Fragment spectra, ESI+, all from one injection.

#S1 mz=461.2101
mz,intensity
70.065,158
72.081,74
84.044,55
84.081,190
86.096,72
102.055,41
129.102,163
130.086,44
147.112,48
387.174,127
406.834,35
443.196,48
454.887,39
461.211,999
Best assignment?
Best ion formula, uncertain: C18H34N2NaO10+. This ion alone may not settle the call. RT 20 s.
Peaks: 70.065: C4H8N+; 72.081: C4H10N+; 84.044: C4H6NO+; 84.081: C5H10N+; 86.096: C5H12N+; 102.055: C4H8NO2+; 129.102: C6H13N2O+; 130.086: C6H12NO2+; 147.112: C6H15N2O2+; 387.174: C15H28N2NaO8+ (loss of C3H6O2); 461.211: C18H34N2NaO10+ precursor

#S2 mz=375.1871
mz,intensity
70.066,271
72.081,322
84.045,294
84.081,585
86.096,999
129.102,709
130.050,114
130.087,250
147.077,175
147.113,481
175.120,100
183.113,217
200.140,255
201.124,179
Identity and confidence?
[M+H]+ of C15H26N4O7; a weak lead is Asp-Leu-Gln, CC(C)CC(NC(=O)C(N)CC(=O)O)C(=O)NC(CCC(N)=O)C(=O)O or something close to it. RT 29 s.
Peaks: 70.066: C4H8N+; 72.081: C4H10N+; 84.045: C4H6NO+; 84.081: C5H10N+; 86.096: C5H12N+; 129.102: C6H13N2O+; 130.050: C5H8NO3+; 130.087: C6H12NO2+; 147.077: C5H11N2O3+; 147.113: C6H15N2O2+; 183.113: C9H15N2O2+ (loss of C6H12N2O5); 200.140: C9H18N3O2+ (loss of C6H9NO5); 201.124: C9H17N2O3+ (loss of C6H10N2O4)

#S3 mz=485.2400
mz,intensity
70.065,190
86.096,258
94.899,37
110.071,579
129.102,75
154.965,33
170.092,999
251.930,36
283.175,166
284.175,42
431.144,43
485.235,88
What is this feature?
Low-mass fragments fit 170.092 C7H12N3O2+, 129.102 C6H13N2O+, 110.071 C5H8N3+, 86.096 C5H12N+, 70.065 C4H8N+. No formula scored well. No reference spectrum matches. RT 30 s.

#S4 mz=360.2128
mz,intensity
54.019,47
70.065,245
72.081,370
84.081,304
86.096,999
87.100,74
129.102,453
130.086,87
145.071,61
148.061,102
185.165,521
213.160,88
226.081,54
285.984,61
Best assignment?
[M+H]+ of C16H29N3O6; a weak lead is Ile-Val-Glu, CCC(C)C(N)C(=O)NC(C(=O)NC(CCC(=O)O)C(=O)O)C(C)C or something close to it. RT 37 s.
Peaks: 70.065: C4H8N+; 72.081: C4H10N+; 84.081: C5H10N+; 86.096: C5H12N+; 129.102: C6H13N2O+; 130.086: C6H12NO2+; 148.061: C5H10NO4+; 185.165: C10H21N2O+ (loss of C6H9NO5); 213.160: C11H21N2O2+ (loss of C5H9NO4)

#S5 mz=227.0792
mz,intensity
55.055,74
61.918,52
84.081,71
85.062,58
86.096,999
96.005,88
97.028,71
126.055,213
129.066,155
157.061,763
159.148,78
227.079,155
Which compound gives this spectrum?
Best ion formula, uncertain: C11H12N2NaO2+. This ion alone may not settle the call. RT 57 s.

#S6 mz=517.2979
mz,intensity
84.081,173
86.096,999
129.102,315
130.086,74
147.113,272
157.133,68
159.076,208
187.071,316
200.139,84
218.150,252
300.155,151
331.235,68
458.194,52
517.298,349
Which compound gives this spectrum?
[M+H]+ of C22H40N6O8; a weak lead is CC(C)CC(NC(=O)C(CC(=O)O)NC(=O)C(C)N)C(=O)NC(C)C(=O)NC(CCCCN)C(=O)O or something close to it. RT 59 s.
Peaks: 84.081: C5H10N+; 86.096: C5H12N+; 129.102: C6H13N2O+; 130.086: C6H12NO2+; 147.113: C6H15N2O2+; 157.133: C8H17N2O+; 159.076: C6H11N2O3+; 187.071: C7H11N2O4+; 200.139: C9H18N3O2+; 218.150: C9H20N3O3+; 300.155: C13H22N3O5+; 517.298: C22H41N6O8+ precursor

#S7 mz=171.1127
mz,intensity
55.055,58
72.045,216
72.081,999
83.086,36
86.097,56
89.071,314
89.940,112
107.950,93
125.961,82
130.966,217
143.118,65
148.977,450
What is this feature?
Likely formula C8H14N2O2 ([M+H]+, ion C8H15N2O2+). RT 64 s.
Peaks: 55.055: C4H7+ (loss of C4H8N2O2); 72.045: C3H6NO+ (loss of C5H9NO); 72.081: C4H10N+ (loss of C4H5NO2); 86.097: C5H12N+ (loss of C3H3NO2); 89.071: C3H9N2O+ (loss of C5H6O); 143.118: C7H15N2O+ (loss of CO)
Chance of each structure for C8H14N2O2 [M+H]+: 2-methyl-5-propan-2-yl-2,5-dihydropyrazine-3,6-diol, CC1N=C(O)C(C(C)C)N=C1O (6%); 3-(2-methylpropyl)piperazine-2,5-dione, CC(C)CC1NC(=O)CNC1=O (4%); something else (90%)

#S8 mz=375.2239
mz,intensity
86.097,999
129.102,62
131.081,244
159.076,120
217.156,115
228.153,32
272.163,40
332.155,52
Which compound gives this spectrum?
Low-mass fragments fit 159.076 C6H11N2O3+, 131.081 C5H11N2O2+, 129.102 C6H13N2O+, 86.097 C5H12N+. No formula scored well. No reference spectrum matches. RT 125 s.

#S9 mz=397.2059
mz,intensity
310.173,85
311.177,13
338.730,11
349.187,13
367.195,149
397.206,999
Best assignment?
Best ion formula, uncertain: C16H30N4NaO6+. RT 125 s.
Peaks: 310.173: C13H25N3NaO4+ (loss of C3H5NO2); 367.195: C15H28N4NaO5+ (loss of CH2O); 397.206: C16H30N4NaO6+ precursor
Chance of each structure for C16H30N4O6 [M+Na]+: CCCC12N(COC)C(=O)N(COC)C1(C)N(COC)C(=O)N2COC (30%); something else (70%)

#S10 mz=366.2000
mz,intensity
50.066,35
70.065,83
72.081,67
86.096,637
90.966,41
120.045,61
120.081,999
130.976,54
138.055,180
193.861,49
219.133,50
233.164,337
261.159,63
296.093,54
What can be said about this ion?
[M+H]+ of C18H27N3O5; a weak lead is Phe-Leu-Ser, CC(C)CC(NC(=O)C(N)Cc1ccccc1)C(=O)NC(CO)C(=O)O or something close to it. Class: Polypeptides. RT 131 s.
Peaks: 70.065: C4H8N+; 72.081: C4H10N+; 86.096: C5H12N+; 120.045: C7H6NO+; 120.081: C8H10N+; 138.055: C7H8NO2+; 233.164: C14H21N2O+ (loss of C4H7NO4); 261.159: C15H21N2O2+ (loss of C3H7NO3)
Chance of each structure for C18H27N3O5 [M+H]+: Phe-Ile-Ser, CCC(C)C(NC(=O)C(N)Cc1ccccc1)C(=O)NC(CO)C(=O)O (17%); Phe-Leu-Ser, CC(C)CC(NC(=O)C(N)Cc1ccccc1)C(=O)NC(CO)C(=O)O (17%); Leu-Phe-Ser, CC(C)CC(N)C(=O)NC(Cc1ccccc1)C(=O)NC(CO)C(=O)O (3%); something else (63%)

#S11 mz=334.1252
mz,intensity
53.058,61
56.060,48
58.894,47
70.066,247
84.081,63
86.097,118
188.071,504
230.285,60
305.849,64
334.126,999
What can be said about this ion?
Best ion formula, uncertain: C15H21NNaO6+. RT 132 s.
Peaks: 70.066: C4H8N+; 84.081: C5H10N+; 86.097: C5H12N+; 188.071: C11H10NO2+ (loss of C4H11NaO4); 334.126: C15H21NNaO6+ precursor

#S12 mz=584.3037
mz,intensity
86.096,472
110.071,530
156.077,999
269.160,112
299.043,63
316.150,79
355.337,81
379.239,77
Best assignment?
Low-mass fragments fit 156.077 C6H10N3O2+, 110.071 C5H8N3+, 86.096 C5H12N+. Formula candidates: C25H42N7O9+ (93% of fragment height). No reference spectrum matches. RT 136 s.

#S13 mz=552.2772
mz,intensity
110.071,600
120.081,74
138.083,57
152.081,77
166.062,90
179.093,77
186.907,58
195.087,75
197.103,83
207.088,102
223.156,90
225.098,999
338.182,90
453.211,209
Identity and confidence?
Best ion formula, uncertain: C24H38N7O8+. Class: Polypeptides. RT 137 s.
Peaks: 110.071: C5H8N3+; 120.081: C8H10N+; 152.081: C7H10N3O+; 166.062: C7H8N3O2+; 179.093: C8H11N4O+; 195.087: C8H11N4O2+; 197.103: C8H13N4O2+; 207.088: C9H11N4O2+; 223.156: C11H19N4O+; 225.098: C9H13N4O3+

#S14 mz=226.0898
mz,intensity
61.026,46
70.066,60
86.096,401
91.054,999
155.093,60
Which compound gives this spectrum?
Best ion formula, uncertain: C11H16NO2S+. RT 148 s.
Peaks: 70.066: C4H8N+ (loss of C7H8O2S); 86.096: C5H12N+ (loss of C6H4O2S); 91.054: C7H7+ (loss of C4H9NO2S)

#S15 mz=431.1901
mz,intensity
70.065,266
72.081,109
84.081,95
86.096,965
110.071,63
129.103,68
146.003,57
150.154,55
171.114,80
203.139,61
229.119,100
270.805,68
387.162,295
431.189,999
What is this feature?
Likely formula C19H28N4O6 ([M+Na]+, ion C19H28N4NaO6+). This ion alone may not settle the call. RT 152 s.
Peaks: 70.065: C4H8N+; 72.081: C4H10N+; 84.081: C5H10N+; 86.096: C5H12N+; 110.071: C5H8N3+; 129.103: C6H13N2O+; 203.139: C9H19N2O3+; 229.119: C10H17N2O4+; 387.162: C17H24N4NaO5+ (loss of C2H4O); 431.189: C19H28N4NaO6+ precursor

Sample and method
Species: Rattus norvegicus
Mass spectrometer: Q Exactive
Study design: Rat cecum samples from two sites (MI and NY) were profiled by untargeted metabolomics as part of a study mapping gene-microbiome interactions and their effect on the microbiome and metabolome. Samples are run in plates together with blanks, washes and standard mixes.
Material: cecum
Extract: 50% MeOH
Setting: site NY
Method: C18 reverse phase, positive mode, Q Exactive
Project: CMI - SEED - Cecum Metabolomics
Repository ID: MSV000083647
